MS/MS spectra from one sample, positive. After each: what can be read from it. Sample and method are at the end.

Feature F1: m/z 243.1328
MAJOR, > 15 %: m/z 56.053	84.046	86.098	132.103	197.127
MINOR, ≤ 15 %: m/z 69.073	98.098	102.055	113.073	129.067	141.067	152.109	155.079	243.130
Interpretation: Ion formula probably C11H19N2O4+. This ion alone may not settle the call. Much of the strong signal is not assigned to this ion. Retention time: 428 s.

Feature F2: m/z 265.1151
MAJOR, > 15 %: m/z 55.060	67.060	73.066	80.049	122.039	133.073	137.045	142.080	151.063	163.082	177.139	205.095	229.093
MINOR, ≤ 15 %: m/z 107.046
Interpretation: Neutral losses: C2H4O2 to 205.095, C5H8O4 to 133.073. By mass alone: 80.049 C5H6N+, 73.066 C4H9O+. Retention time: 428 s.

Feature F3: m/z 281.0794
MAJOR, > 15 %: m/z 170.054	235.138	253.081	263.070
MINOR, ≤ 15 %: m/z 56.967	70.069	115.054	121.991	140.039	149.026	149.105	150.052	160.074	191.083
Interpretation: Neutral losses: H2O to 263.070. By mass alone: 115.054 C9H7+. Retention time: 428 s.

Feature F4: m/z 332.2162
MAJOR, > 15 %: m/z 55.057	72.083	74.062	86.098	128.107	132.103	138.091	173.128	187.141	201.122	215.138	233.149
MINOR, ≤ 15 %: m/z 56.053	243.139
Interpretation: Ion C15H30N3O5+, likely [M+H]+ of C15H29N3O5; structure open. Likely class: Polypeptides. Estimated probability 0.96. Retention time: 428 s.
Assigned peaks: m/z 128.107 C7H14NO+ | m/z 132.103 C6H14NO2+ | m/z 138.091 C8H12NO+ (loss of C7H18N2O4) | m/z 173.128 C8H17N2O2+ (loss of C7H13NO3) | m/z 201.122 C9H17N2O3+ (loss of C6H13NO2) | m/z 215.138 C10H19N2O3+ (loss of C5H11NO2) | m/z 233.149 C10H21N2O4+ (loss of C5H9NO)
Chance of each structure for C15H29N3O5 [M+H]+: Val-Thr-Leu, CC(C)CC(NC(=O)C(NC(=O)C(N)C(C)C)C(C)O)C(=O)O (0.13) | Val-Thr-Ile, CCC(C)C(NC(=O)C(NC(=O)C(N)C(C)C)C(C)O)C(=O)O (0.05) | none of these (0.82)

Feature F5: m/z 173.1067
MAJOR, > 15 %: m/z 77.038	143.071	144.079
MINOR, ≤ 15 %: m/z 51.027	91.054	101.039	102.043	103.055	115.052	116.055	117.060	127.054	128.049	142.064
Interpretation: Ion formula C11H13N2+; adduct and structure open. This scan alone may not settle the call. Much of the strong signal is not assigned to this ion. Retention time: 430 s.

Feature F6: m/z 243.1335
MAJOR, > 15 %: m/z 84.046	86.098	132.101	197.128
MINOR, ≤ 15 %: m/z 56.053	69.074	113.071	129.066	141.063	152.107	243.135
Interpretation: Ion formula C11H19N2O4+; adduct and structure open. Much of the strong signal is not assigned to this ion. Retention time: 430 s.

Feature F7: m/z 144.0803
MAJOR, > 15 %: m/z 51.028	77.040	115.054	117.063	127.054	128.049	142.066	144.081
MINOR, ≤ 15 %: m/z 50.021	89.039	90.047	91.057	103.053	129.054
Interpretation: Ion formula C10H10N+; adduct and structure open. Possibly formed in the source. Retention time: 431 s.

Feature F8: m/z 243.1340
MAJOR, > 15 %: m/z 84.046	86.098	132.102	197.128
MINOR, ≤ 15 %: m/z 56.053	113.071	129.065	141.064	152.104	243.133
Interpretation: Ion formula C11H19N2O4+; adduct and structure open. Retention time: 431 s.

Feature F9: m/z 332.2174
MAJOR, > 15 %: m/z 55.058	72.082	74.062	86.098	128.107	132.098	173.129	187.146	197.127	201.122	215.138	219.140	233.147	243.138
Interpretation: Ion formula C15H30N3O5+; adduct and structure open. This scan alone may not settle the call. Retention time: 431 s.

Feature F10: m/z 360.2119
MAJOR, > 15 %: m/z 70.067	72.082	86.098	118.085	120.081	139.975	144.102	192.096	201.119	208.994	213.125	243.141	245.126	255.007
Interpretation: Ion formula probably C16H30N3O6+. This scan alone may not settle the call. Retention time: 431 s.

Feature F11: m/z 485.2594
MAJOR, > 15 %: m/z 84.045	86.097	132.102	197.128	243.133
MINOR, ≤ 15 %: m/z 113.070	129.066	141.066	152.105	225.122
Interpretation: Ion formula probably C22H37N4O8+. Likely class: Carboxylic acids and derivatives. Estimated probability 0.90. Retention time: 431 s.
Assigned peaks: m/z 84.045 C4H6NO+ | m/z 86.097 C5H12N+ | m/z 129.066 C5H9N2O2+ | m/z 132.102 C6H14NO2+ | m/z 141.066 C6H9N2O2+ | m/z 197.128 C10H17N2O2+ | m/z 243.133 C11H19N2O4+

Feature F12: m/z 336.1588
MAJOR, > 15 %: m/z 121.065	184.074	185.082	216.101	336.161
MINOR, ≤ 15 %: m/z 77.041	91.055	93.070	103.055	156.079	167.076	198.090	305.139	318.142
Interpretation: Ion C21H22NO3+, likely [M+H]+ of C21H21NO3; structure open. Estimated probability 0.77. Retention time: 432 s.
Assigned peaks: m/z 91.055 C7H7+ | m/z 93.070 C7H9+ | m/z 103.055 C8H7+ | m/z 121.065 C8H9O+ | m/z 216.101 C13H14NO2+ (loss of C8H8O) | m/z 336.161 C21H22NO3+ precursor

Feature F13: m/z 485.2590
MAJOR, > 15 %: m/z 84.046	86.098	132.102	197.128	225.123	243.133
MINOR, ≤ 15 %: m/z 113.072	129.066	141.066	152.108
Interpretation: Ion formula probably C22H37N4O8+. Likely class: Carboxylic acids and derivatives. Estimated probability 0.90. Retention time: 432 s.
Assigned peaks: m/z 129.066 C5H9N2O2+ | m/z 132.102 C6H14NO2+ | m/z 141.066 C6H9N2O2+ | m/z 197.128 C10H17N2O2+ | m/z 225.123 C11H17N2O3+ | m/z 243.133 C11H19N2O4+

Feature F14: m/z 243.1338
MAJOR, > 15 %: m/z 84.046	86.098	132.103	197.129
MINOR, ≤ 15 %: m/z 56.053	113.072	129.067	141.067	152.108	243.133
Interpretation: Neutral losses: CH2O2 to 197.129. By mass alone: 132.103 C6H14NO2+. Retention time: 433 s.

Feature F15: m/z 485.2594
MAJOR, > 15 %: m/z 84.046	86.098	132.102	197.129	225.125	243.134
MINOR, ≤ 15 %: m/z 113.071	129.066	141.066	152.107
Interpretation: Ion formula probably C22H37N4O8+. Likely class: Carboxylic acids and derivatives. Estimated probability 0.90. Retention time: 433 s.
Assigned peaks: m/z 129.066 C5H9N2O2+ | m/z 132.102 C6H14NO2+ | m/z 141.066 C6H9N2O2+ | m/z 197.129 C10H17N2O2+ | m/z 225.125 C11H17N2O3+ | m/z 243.134 C11H19N2O4+

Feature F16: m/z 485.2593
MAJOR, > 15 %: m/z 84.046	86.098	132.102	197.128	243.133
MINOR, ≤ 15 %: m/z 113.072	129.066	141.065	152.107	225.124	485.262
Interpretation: Ion formula probably C22H37N4O8+. Likely class: Carboxylic acids and derivatives. Estimated probability 0.90. Retention time: 434 s.
Assigned peaks: m/z 129.066 C5H9N2O2+ | m/z 132.102 C6H14NO2+ | m/z 141.065 C6H9N2O2+ | m/z 197.128 C10H17N2O2+ | m/z 225.124 C11H17N2O3+ | m/z 243.133 C11H19N2O4+ | m/z 485.262 C22H37N4O8+ precursor

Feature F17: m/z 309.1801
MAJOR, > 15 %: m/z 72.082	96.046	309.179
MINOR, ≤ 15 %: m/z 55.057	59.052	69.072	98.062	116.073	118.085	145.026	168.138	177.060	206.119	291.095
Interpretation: Ion formula probably C16H25N2O4+. This scan alone may not settle the call. Retention time: 435 s.

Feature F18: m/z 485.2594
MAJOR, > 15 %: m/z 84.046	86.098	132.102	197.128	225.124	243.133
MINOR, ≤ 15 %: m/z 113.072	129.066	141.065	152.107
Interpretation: Ion formula probably C22H37N4O8+. Likely class: Carboxylic acids and derivatives. Estimated probability 0.90. Retention time: 435 s.
Assigned peaks: m/z 129.066 C5H9N2O2+ | m/z 132.102 C6H14NO2+ | m/z 141.065 C6H9N2O2+ | m/z 197.128 C10H17N2O2+ | m/z 225.124 C11H17N2O3+ | m/z 243.133 C11H19N2O4+

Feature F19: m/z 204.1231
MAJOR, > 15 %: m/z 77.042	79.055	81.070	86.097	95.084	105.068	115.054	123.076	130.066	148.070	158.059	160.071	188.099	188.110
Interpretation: Ion formula probably C9H18NO4+. This ion alone may not settle the call. Retention time: 437 s.

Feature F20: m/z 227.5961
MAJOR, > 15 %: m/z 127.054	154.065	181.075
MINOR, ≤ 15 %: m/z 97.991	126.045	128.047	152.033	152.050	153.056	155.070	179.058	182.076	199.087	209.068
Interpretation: No annotation. Retention time: 438 s.

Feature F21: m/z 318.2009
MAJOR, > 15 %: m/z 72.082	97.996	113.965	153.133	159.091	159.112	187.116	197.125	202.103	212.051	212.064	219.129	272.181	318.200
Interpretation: Ion formula C14H28N3O5+; adduct and structure open. This scan alone may not settle the call. Much of the strong signal is not assigned to this ion. Retention time: 438 s.

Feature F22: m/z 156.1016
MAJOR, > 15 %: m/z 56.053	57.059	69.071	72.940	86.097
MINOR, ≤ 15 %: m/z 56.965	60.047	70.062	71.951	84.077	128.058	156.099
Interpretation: Ion formula C8H14NO2+; adduct and structure open. This ion alone may not settle the call. Retention time: 439 s.

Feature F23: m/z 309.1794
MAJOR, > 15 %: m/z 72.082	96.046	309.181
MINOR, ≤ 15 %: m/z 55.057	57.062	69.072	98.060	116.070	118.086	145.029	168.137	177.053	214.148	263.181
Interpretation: Ion formula probably C16H25N2O4+. This scan alone may not settle the call. Retention time: 439 s.

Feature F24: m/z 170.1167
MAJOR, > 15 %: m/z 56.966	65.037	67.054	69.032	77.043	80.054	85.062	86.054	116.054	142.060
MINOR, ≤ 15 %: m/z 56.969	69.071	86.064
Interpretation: Ion formula probably C9H16NO2+. Retention time: 440 s.

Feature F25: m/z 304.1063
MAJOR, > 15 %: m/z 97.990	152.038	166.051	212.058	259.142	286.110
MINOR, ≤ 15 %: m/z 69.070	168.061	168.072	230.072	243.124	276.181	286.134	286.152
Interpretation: By mass alone: 69.070 C5H9+. Retention time: 440 s.

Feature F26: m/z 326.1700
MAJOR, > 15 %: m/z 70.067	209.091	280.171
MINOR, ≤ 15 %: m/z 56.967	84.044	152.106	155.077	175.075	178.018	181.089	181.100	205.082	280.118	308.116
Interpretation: Ion C15H24N3O5+, likely [M+H]+ of C15H23N3O5; structure open. Estimated probability 0.71. Retention time: 440 s.
Assigned peaks: m/z 84.044 C4H6NO+ | m/z 175.075 C11H11O2+ (loss of C4H13N3O3) | m/z 205.082 C7H13N2O5+ (loss of C8H11N) | m/z 209.091 C10H13N2O3+ (loss of C5H11NO2) | m/z 280.118 C14H18NO5+ (loss of CH6N2)
Chance of each structure for C15H23N3O5 [M+H]+: CC(C)C(NC(=O)C1CCCN1C(=O)C1CCC(=O)N1)C(=O)O (in silico) (0.13) | C=C(NC(C)=O)C(=O)N1CCCC1C(=O)NC(C(=O)O)C(C)C (in silico) (0.06) | none of these (0.81)

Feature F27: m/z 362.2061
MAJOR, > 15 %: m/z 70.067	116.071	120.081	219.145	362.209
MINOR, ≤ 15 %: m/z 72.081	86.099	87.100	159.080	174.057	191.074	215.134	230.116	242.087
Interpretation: Tentatively Phe-Val-Pro, CC(C)C(NC(=O)C(N)Cc1ccccc1)C(=O)N1CCCC1C(=O)O or a related isomer (C19H27N3O4, [M+H]+). Likely class: Carboxylic acids and derivatives. Estimated probability 0.61. Retention time: 440 s.
Assigned peaks: m/z 72.081 C4H10N+ | m/z 116.071 C5H10NO2+ | m/z 120.081 C8H10N+ | m/z 159.080 C11H11O+ | m/z 230.116 C14H16NO2+ (loss of C5H12N2O2) | m/z 362.209 C19H28N3O4+ precursor
Chance of each structure for C19H27N3O4 [M+H]+: Phe-Val-Pro, CC(C)C(NC(=O)C(N)Cc1ccccc1)C(=O)N1CCCC1C(=O)O (0.61) | none of these (0.39)

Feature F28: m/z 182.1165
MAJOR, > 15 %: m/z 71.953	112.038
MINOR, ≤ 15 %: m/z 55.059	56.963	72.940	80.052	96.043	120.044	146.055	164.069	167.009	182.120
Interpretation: Ion formula probably C10H16NO2+. This ion alone may not settle the call. Retention time: 441 s.

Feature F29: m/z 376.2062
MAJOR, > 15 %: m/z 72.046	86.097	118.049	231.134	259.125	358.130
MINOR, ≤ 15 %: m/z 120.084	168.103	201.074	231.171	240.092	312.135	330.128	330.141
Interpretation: Ion formula probably C16H30N3O7+. This scan alone may not settle the call. Estimated probability 0.68. Retention time: 441 s.
Assigned peaks: m/z 86.097 C5H12N+ | m/z 231.134 C10H19N2O4+ (loss of C6H11NO3) | m/z 231.171 C11H23N2O3+ (loss of C5H7NO4) | m/z 330.141 C14H22N2O7+•

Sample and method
Source given for the study: vinegar
Acquired on: Agilent 5977B,  TripleTOF5600
Material: commercial vinegar
Study: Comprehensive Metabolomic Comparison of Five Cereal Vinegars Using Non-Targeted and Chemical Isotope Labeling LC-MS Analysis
